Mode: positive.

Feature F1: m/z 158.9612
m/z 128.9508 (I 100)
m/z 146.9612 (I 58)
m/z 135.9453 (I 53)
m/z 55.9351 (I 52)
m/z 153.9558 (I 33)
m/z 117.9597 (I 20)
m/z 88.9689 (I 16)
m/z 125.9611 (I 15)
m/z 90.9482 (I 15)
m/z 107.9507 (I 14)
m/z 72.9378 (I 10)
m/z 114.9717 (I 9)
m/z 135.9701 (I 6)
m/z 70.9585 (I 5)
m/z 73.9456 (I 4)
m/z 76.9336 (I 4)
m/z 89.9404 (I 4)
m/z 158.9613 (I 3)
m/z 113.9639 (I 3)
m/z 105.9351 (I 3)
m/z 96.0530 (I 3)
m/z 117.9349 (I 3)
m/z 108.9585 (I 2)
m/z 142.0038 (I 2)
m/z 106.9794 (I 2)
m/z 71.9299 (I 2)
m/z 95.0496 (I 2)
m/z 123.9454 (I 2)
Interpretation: Reads as inorganic or metal-containing ion. Elutes at 14.9 min.

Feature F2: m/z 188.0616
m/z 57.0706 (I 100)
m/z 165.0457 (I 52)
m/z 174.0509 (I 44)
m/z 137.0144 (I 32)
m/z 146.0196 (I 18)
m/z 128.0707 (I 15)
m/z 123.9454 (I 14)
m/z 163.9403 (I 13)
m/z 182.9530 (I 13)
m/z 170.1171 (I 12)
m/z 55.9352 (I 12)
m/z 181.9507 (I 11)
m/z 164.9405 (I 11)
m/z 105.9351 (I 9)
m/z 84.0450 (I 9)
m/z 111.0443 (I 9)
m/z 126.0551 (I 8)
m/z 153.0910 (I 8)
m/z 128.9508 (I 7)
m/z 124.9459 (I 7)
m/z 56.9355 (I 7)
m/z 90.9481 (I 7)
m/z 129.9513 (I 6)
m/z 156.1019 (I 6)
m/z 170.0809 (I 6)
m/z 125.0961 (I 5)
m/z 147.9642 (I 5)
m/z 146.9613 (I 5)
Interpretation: Fragments with one fitting formula: 128.0707 C6H10NO2+, 126.0551 C6H8NO2+, 125.0961 C8H13O+, 111.0443 C6H7O2+. Formula: undetermined. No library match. Elutes at 14.9 min.

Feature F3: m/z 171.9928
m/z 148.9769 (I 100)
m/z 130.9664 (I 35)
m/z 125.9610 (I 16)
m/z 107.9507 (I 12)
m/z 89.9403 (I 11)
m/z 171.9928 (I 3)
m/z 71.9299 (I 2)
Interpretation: Reads as inorganic or metal-containing ion. Elutes at 14.9 min.

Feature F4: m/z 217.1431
m/z 139.1117 (I 100) <C9H15O+ (C2H6O3 lost)>
m/z 125.0962 (I 74) <C8H13O+ (C3H8O3 lost)>
m/z 203.1276 (I 72) <C10H19O4+ (CH2 lost)>
m/z 97.1016 (I 68) <C7H13+>
m/z 142.9963 (I 66)
m/z 143.9997 (I 64)
m/z 121.1013 (I 63) <C9H13+ (C2H8O4 lost)>
m/z 217.1436 (I 54) <precursor>
m/z 161.0262 (I 44)
m/z 107.0858 (I 39) <C8H11+>
m/z 160.0227 (I 34)
m/z 96.0529 (I 31)
m/z 69.0706 (I 31) <C5H9+>
m/z 93.0702 (I 29) <C7H9+>
m/z 157.1009 (I 26)
m/z 81.0704 (I 25) <C6H9+>
m/z 171.1169 (I 24)
m/z 97.0652 (I 24) <C6H9O+>
m/z 95.0495 (I 23) <C6H7O+>
m/z 149.0959 (I 20) <C10H13O+ (CH8O3 lost)>
m/z 175.1119 (I 16)
m/z 199.1117 (I 14)
m/z 189.1278 (I 14)
m/z 189.0911 (I 14)
m/z 135.0806 (I 14) <C9H11O+ (C2H10O3 lost)>
m/z 135.1169 (I 13) <C10H15+ (CH6O4 lost)>
m/z 83.0498 (I 13) <C5H7O+>
m/z 55.0550 (I 13) <C4H7+>
Interpretation: Likely Undecanedioic acid, O=C(O)CCCCCCCCCC(=O)O or a close isomer (C11H20O4, [M+H]+). Elutes at 14.9 min.
Chance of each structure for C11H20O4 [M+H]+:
  Undecanedioic acid, O=C(O)CCCCCCCCCC(=O)O, p=28%
  10-Methoxy-10-oxodecanoic acid, COC(=O)CCCCCCCCC(=O)O, p=26%
  not listed, p=46%

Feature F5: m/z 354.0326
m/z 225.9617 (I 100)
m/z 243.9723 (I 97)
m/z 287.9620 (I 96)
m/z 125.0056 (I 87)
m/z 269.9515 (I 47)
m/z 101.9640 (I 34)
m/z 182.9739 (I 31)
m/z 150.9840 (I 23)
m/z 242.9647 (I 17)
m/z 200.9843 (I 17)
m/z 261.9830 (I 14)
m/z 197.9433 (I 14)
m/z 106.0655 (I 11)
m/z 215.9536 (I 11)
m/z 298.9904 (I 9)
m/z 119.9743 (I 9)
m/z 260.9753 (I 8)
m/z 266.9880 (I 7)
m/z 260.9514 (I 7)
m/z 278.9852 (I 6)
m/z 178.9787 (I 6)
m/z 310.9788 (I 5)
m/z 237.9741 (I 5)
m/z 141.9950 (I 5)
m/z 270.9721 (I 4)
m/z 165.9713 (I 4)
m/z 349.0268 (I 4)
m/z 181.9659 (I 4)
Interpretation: Reads as inorganic or metal-containing ion. Elutes at 14.9 min.

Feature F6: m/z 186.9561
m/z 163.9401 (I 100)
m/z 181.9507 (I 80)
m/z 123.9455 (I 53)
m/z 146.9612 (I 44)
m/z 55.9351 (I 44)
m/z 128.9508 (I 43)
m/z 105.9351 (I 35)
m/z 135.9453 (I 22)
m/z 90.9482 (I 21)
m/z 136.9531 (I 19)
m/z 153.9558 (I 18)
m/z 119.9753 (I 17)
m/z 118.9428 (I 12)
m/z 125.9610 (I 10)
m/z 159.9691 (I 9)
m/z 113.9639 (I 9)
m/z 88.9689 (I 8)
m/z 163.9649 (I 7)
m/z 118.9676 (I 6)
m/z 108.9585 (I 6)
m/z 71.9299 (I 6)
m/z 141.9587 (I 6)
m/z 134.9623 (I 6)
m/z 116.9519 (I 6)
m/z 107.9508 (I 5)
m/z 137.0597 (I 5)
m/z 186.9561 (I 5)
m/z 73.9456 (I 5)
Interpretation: Reads as inorganic or metal-containing ion. Elutes at 14.9 min.

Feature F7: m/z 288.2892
m/z 288.2893 (I 100) <precursor>
m/z 217.9772 (I 14)
m/z 106.0865 (I 13)
m/z 88.0761 (I 4)
m/z 217.9906 (I 4)
m/z 270.2794 (I 2) <C17H36NO+ (H2O lost)>
m/z 57.0704 (I 1) <C4H9+>
m/z 70.0655 (I 1)
m/z 62.0879 (I 1)
m/z 85.1017 (I 1) <C6H13+>
m/z 50.0020 (I 1)
Interpretation: Composition C17H38NO2+; not identified further. Elutes at 14.9 min.

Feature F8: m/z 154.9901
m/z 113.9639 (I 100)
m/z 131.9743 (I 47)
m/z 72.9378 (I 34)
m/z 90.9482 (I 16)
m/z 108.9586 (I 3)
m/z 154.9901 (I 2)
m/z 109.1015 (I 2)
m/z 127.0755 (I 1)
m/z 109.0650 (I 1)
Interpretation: Reads as inorganic or metal-containing ion. Elutes at 14.9 min.

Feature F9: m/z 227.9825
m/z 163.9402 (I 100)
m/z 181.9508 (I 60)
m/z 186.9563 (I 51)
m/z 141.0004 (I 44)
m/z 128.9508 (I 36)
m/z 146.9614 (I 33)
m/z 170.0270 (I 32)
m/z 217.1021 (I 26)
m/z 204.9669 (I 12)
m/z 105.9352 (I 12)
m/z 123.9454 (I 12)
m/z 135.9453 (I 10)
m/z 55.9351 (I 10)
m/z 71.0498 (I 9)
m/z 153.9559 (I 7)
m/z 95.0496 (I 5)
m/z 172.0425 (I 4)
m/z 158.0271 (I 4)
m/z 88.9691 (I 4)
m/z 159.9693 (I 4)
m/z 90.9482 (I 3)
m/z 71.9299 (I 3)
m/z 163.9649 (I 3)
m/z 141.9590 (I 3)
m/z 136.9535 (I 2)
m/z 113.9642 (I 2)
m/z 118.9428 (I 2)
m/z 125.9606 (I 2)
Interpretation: Reads as inorganic or metal-containing ion. Elutes at 14.9 min.

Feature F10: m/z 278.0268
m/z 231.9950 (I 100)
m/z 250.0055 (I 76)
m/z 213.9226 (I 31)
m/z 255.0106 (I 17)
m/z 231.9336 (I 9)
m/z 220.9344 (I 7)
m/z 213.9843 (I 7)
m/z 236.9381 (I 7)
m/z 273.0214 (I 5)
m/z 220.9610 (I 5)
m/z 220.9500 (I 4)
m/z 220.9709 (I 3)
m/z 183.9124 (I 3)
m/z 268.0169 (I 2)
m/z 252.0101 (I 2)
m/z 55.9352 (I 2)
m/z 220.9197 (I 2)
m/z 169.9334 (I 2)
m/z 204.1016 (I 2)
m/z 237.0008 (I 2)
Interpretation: Reads as metal adduct ion. Elutes at 15.0 min.

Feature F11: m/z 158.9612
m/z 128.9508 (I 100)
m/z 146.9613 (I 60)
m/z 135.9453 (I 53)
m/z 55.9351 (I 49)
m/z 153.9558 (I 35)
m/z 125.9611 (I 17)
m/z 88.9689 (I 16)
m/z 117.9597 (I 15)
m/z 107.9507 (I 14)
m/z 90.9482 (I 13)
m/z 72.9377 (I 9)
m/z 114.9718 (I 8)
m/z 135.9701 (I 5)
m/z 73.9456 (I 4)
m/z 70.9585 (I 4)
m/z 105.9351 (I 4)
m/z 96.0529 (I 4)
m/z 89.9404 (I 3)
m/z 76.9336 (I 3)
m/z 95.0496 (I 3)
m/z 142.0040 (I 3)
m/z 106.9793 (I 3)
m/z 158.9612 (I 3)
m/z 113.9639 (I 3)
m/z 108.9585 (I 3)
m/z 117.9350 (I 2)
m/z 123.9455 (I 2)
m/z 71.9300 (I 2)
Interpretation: Reads as inorganic or metal-containing ion. Elutes at 15.0 min.

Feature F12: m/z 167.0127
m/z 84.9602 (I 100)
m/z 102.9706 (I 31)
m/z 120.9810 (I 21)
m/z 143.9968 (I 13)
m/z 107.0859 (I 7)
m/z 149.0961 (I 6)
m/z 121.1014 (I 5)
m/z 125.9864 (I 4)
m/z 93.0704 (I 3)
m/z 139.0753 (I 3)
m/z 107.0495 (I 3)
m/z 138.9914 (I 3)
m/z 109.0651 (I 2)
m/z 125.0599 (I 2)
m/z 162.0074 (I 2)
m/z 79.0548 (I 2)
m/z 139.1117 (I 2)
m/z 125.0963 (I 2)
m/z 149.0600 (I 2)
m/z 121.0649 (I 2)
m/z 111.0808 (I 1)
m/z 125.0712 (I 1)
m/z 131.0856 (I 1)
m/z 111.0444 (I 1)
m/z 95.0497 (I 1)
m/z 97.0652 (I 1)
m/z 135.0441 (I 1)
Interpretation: Reads as inorganic or metal-containing ion. Elutes at 15.0 min.

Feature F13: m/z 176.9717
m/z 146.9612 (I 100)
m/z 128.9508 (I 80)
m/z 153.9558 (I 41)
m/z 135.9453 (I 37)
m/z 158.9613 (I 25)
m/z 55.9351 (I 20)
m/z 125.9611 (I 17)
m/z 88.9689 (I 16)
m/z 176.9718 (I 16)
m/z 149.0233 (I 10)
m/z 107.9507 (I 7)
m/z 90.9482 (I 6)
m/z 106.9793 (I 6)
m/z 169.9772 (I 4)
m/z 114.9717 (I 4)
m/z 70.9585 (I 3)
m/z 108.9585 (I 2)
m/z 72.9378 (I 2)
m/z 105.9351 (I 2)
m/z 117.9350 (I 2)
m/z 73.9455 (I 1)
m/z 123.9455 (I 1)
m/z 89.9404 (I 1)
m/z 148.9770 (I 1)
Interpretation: Reads as inorganic or metal-containing ion. Elutes at 15.0 min.

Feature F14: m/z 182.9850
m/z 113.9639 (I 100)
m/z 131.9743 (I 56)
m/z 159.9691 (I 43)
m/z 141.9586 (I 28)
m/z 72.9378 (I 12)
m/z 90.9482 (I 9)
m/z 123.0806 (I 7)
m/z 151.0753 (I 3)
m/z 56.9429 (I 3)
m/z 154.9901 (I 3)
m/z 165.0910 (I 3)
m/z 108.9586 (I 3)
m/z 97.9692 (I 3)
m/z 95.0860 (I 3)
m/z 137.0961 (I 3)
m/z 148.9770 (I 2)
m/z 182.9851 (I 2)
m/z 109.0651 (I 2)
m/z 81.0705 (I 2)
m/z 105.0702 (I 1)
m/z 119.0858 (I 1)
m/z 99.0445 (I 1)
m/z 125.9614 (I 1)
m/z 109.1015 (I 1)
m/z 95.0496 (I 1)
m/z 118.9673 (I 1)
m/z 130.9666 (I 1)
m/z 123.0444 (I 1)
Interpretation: Reads as inorganic or metal-containing ion. Elutes at 15.0 min.

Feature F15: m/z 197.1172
m/z 197.1172 (I 100) <precursor>
m/z 179.1066 (I 76) <C11H15O2+ (H2O lost)>
m/z 135.1168 (I 36) <C10H15+ (CH2O3 lost)>
m/z 137.0961 (I 23) <C9H13O+ (C2H4O2 lost)>
m/z 107.0858 (I 22) <C8H11+ (C3H6O3 lost)>
m/z 133.1012 (I 21) <C10H13+ (CH2O2 + H2O lost)>
m/z 161.0961 (I 20) <C11H13O+ (2 H2O lost)>
m/z 137.0597 (I 19) <C8H9O2+ (C3H8O lost)>
m/z 165.0911 (I 19) <C10H13O2+ (CH4O lost)>
m/z 123.0806 (I 18) <C8H11O+ (C3H6O2 lost)>
m/z 57.0706 (I 18) <C4H9+>
m/z 119.0858 (I 17) <C9H11+ (C2H6O3 lost)>
m/z 95.0861 (I 14) <C7H11+>
m/z 109.1014 (I 13) <C8H13+ (C3H4O3 lost)>
m/z 165.0458 (I 11)
m/z 151.1119 (I 10) <C10H15O+ (CH2O2 lost)>
m/z 95.0495 (I 9) <C6H7O+>
m/z 93.0704 (I 9) <C7H9+>
m/z 151.0754 (I 9) <C9H11O2+ (C2H6O lost)>
m/z 174.0509 (I 8)
m/z 109.0651 (I 7) <C7H9O+ (C4H8O2 lost)>
m/z 81.0705 (I 7) <C6H9+>
m/z 105.0703 (I 6) <C8H9+ (C3H8O3 lost)>
m/z 123.1170 (I 5) <C9H15+ (C2H2O3 lost)>
m/z 123.0442 (I 5) <C7H7O2+ (C4H10O lost)>
m/z 91.0547 (I 5) <C7H7+>
m/z 194.0112 (I 5)
m/z 67.0549 (I 4) <C5H7+>
Interpretation: Likely Loliolide, CC1(C)CC(O)CC2(C)OC(=O)C=C12 (C11H16O3, [M+H]+). Elutes at 15.0 min.
Chance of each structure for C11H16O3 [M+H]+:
  Loliolide, CC1(C)CC(O)CC2(C)OC(=O)C=C12, p=81%
  not listed, p=19%

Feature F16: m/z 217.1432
m/z 125.0962 (I 100) <C8H13O+ (C3H8O3 lost)>
m/z 139.1117 (I 91) <C9H15O+ (C2H6O3 lost)>
m/z 203.1278 (I 79) <C10H19O4+ (CH2 lost)>
m/z 143.9995 (I 77)
m/z 97.1016 (I 67) <C7H13+>
m/z 161.0263 (I 65)
m/z 142.9964 (I 65)
m/z 217.1433 (I 63) <precursor>
m/z 121.1014 (I 62) <C9H13+ (C2H8O4 lost)>
m/z 160.0229 (I 41)
m/z 96.0530 (I 32)
m/z 69.0706 (I 31) <C5H9+>
m/z 107.0859 (I 28) <C8H11+>
m/z 95.0496 (I 27) <C6H7O+>
m/z 93.0704 (I 25) <C7H9+>
m/z 81.0705 (I 25) <C6H9+>
m/z 171.1168 (I 23)
m/z 149.0960 (I 23) <C10H13O+ (CH8O3 lost)>
m/z 135.0806 (I 22) <C9H11O+ (C2H10O3 lost)>
m/z 83.0860 (I 19) <C6H11+>
m/z 157.1012 (I 18)
m/z 95.0860 (I 17) <C7H11+>
m/z 153.0909 (I 16) <C9H13O2+ (C2H8O2 lost)>
m/z 55.0550 (I 15) <C4H7+>
m/z 97.0652 (I 15) <C6H9O+>
m/z 125.0598 (I 15)
m/z 189.0910 (I 14)
m/z 111.1171 (I 12) <C8H15+>
Interpretation: Likely Undecanedioic acid, O=C(O)CCCCCCCCCC(=O)O or a close isomer (C11H20O4, [M+H]+). Elutes at 15.0 min.
Chance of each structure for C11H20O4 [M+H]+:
  Undecanedioic acid, O=C(O)CCCCCCCCCC(=O)O, p=28%
  10-Methoxy-10-oxodecanoic acid, COC(=O)CCCCCCCCC(=O)O, p=26%
  not listed, p=46%

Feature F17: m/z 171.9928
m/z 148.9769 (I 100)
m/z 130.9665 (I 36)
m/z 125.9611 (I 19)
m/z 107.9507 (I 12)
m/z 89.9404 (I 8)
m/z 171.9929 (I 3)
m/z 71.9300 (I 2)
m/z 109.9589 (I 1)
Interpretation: Reads as inorganic or metal-containing ion. Elutes at 15.0 min.

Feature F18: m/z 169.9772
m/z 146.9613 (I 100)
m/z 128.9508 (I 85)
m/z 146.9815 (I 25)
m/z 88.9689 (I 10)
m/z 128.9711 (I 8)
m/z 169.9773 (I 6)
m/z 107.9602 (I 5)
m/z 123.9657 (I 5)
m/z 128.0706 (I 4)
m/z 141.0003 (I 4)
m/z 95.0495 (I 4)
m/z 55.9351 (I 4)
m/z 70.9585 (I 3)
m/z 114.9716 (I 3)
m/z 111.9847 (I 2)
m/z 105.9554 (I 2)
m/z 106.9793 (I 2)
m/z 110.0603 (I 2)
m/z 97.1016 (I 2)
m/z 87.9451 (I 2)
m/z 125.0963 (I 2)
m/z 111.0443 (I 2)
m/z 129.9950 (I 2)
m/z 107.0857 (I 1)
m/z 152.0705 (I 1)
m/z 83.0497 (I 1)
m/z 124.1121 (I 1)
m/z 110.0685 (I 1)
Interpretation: Reads as inorganic or metal-containing ion. Elutes at 15.0 min.

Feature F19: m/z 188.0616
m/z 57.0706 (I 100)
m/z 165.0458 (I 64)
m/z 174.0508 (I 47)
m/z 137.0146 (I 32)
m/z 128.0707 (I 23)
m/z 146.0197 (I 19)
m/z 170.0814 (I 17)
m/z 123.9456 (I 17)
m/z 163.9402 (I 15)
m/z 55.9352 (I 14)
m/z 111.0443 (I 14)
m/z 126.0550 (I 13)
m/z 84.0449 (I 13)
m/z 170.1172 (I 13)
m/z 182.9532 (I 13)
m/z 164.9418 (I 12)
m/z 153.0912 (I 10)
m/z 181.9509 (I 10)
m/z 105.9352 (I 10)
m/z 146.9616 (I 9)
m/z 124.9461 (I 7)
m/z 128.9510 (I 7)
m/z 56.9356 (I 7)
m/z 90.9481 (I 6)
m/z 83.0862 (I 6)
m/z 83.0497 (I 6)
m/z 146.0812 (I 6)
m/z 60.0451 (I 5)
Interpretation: Fragments with one fitting formula: 153.0912 C9H13O2+, 128.0707 C6H10NO2+, 126.0550 C6H8NO2+, 111.0443 C6H7O2+. Formula: undetermined. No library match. Elutes at 15.0 min.

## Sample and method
Source given for the study: environmental samples
Run details: extract: PPL solid-phase extraction; material: algae extract 15% in marine DOM; method: laboratory 8
Dataset: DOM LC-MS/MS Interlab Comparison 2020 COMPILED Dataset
